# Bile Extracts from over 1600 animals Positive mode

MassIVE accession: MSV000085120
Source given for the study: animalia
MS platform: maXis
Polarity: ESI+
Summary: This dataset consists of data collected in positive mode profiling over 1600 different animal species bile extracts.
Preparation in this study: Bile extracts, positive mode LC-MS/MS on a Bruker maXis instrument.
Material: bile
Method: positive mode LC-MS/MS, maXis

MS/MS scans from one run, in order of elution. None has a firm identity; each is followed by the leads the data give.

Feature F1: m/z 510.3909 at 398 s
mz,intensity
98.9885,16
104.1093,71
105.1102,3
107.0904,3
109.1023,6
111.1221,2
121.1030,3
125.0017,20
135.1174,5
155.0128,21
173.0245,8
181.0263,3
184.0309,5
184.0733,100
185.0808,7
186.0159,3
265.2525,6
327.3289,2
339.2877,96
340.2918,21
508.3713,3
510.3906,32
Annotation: Probably LPC O-18:0, C26H56NO6P, as [M+H]+.

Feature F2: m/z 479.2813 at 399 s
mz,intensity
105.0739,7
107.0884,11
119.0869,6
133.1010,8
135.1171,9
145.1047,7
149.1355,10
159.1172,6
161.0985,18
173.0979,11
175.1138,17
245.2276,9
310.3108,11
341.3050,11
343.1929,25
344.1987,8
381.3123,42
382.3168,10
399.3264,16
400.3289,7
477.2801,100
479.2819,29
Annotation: Best ion formula, uncertain: C27H43O5S+. Another ion of the same compound would help confirm this.

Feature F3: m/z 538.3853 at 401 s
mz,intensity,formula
104.1095,19,
105.1128,2,
125.0019,3,
148.0036,3,
184.0739,100,C5H15NO4P+
185.0755,6,
258.1090,2,
355.3187,4,
441.3260,3,
477.3143,2,
520.3737,3,
535.3213,27,
536.3251,16,
538.3844,5,precursor
Annotation: Likely formula C27H56NO7P ([M+H]+, ion C27H57NO7P+). A better scan would help confirm this.

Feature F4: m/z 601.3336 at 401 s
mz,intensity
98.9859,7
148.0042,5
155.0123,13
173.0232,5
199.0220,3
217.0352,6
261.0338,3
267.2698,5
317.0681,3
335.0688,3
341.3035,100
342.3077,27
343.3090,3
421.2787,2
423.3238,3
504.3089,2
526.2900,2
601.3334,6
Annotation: The ion is C27H54O12P+.

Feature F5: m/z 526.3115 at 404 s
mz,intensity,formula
95.0905,3,
98.9863,8,
104.1092,14,
106.0513,2,
155.0119,15,C3H8O5P+
173.0231,11,
184.0745,100,C5H15NO4P+
185.0786,6,
267.2652,3,
339.2834,3,
341.3036,70,
342.3046,19,
343.3115,3,
354.2931,8,
506.3635,3,
524.3691,7,
Annotation: A weak lead: LPS 18:0, C24H48NO9P, [M+H]+.

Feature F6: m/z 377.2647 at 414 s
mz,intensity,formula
95.0897,31,
105.0721,55,
117.0701,41,C9H9+
119.0885,83,
121.0997,33,
129.0734,33,
131.0850,41,C10H11+
133.1031,72,
145.1025,39,C11H13+
147.1149,55,
161.1352,38,
171.1167,49,C13H15+
175.1150,34,
175.1488,42,C13H19+
185.1330,100,C14H17+
189.1672,66,
199.1475,31,
203.1485,35,
203.1794,87,C15H23+
269.2239,86,
287.2370,82,
377.2668,28,precursor
Annotation: Probably MG 18:2, C21H38O4, as [M+Na]+. Another ion of the same compound would help confirm this.

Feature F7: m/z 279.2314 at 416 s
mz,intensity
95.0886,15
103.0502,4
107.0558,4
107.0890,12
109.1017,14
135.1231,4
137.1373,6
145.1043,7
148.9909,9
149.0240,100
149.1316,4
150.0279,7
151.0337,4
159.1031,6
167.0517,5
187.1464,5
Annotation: Best ion formula, uncertain: C18H31O2+. Some main peaks are unassigned, so the spectrum may be mixed.

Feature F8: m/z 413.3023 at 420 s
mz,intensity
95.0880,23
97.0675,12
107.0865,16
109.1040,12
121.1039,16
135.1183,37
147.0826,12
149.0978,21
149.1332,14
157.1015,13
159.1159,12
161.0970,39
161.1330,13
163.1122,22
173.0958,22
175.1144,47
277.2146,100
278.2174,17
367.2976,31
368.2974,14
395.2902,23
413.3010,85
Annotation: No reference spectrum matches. Formula: undetermined. Precursor loses CH2O2 to 367.2976. Low-mass fragments fit 161.1330 C12H17+, 157.1015 C12H13+, 149.1332 C11H17+, 149.0978 C10H13O+, 135.1183 C10H15+, 107.0865 C8H11+.

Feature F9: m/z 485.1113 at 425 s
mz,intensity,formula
167.0449,4,
169.0480,3,
184.0707,4,
201.1676,5,
223.0652,6,
224.0585,3,
225.0539,12,
226.0483,8,
227.0416,15,
228.0320,6,C7H9F3NO2S+
229.0039,3,
263.0468,8,
287.0042,4,
299.0648,10,
300.0631,9,
301.0581,22,
302.0486,5,
319.1104,13,
341.3035,3,
375.1729,6,
441.3268,3,
485.1108,100,precursor
Annotation: Best ion formula, uncertain: C23H21F3N2NaO3S+. Another ion of the same compound would help confirm this.

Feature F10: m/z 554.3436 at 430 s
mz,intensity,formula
98.9873,18,
106.0502,4,
109.1015,2,
155.0126,17,
173.0229,15,
184.0730,19,C5H15NO4P+
198.9660,3,
295.2875,3,
296.2902,3,
313.3175,3,
367.3213,3,
369.2591,6,
369.3367,100,C23H45O3+
370.3383,24,
371.3224,4,
382.2961,4,
382.3286,13,
383.3394,3,
449.3047,3,
465.2309,5,
Annotation: Probably LPS 20:0, C26H52NO9P, as [M+H]+.

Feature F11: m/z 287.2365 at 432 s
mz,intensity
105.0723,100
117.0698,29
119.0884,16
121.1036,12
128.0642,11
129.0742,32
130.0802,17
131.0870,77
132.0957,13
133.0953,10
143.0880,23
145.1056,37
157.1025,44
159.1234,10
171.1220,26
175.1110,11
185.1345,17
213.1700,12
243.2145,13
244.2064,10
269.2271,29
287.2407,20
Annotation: The ion is C20H31O+. A better scan would help confirm this. Some main peaks are unassigned, so the spectrum may be mixed.

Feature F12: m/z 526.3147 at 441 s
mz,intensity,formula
98.9872,4,
104.1058,13,
135.1194,4,
148.0051,12,
155.0109,8,C3H8O5P+
165.0968,4,
173.0235,8,
184.0322,12,
184.0744,100,C5H15NO4P+
185.0744,9,
242.0463,3,
259.1107,3,
339.3037,7,
341.2334,6,C19H33O5+
341.3022,69,
342.3090,14,
343.3144,4,
354.2934,12,
465.2360,6,
487.2535,4,
506.3605,3,
524.3761,9,
Annotation: A weak lead: LPS 18:0, C24H48NO9P, [M+H]+.

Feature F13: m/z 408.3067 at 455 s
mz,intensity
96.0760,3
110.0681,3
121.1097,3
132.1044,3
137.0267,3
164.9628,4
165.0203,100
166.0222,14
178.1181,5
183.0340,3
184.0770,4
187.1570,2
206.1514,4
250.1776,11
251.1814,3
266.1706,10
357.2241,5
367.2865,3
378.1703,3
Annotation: Best ion formula, uncertain: C24H42NO4+. A better scan would help confirm this.

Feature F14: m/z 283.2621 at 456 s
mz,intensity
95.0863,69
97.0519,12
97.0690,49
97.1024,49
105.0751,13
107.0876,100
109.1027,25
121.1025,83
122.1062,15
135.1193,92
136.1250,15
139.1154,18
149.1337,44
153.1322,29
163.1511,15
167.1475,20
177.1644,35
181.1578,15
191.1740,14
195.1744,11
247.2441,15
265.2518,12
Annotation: The ion is C18H35O2+. A better scan would help confirm this. Some main peaks are unassigned, so the spectrum may be mixed.

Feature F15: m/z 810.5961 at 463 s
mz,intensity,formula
146.9835,62,C4H4O4P+
164.9974,4,
184.0749,100,C5H15NO4P+
265.2556,4,C18H33O+
267.2664,4,
381.3059,6,
451.3148,3,
455.3149,5,C22H48O7P+
467.2542,3,
605.5468,18,
606.5486,6,
607.5642,3,
627.5301,27,
628.5327,11,
629.4764,4,
629.5396,3,
751.5178,16,
752.4396,3,
752.4888,6,
752.5296,7,C42H75NO8P+
753.5222,4,
810.5939,22,
Annotation: Probably PC 38:4, C46H84NO8P, as [M+H]+. A better scan would help confirm this.
